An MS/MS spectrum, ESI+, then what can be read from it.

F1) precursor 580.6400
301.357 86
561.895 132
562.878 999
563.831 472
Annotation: Likely inorganic or metal-containing ion. (p = 0.80). Retention 4086 s.

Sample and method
Source: Homo sapiens
Instrument: LTQ Orbitrap Velos
Study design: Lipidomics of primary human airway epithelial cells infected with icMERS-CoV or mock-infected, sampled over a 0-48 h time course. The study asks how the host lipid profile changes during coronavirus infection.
Treatment: icMERS-CoV infection
Time: 36 h
Method: lipidomics LC-MS/MS positive mode, HSS T3 column, LTQ Orbitrap Velos
Material: primary human airway epithelial cells
Dataset: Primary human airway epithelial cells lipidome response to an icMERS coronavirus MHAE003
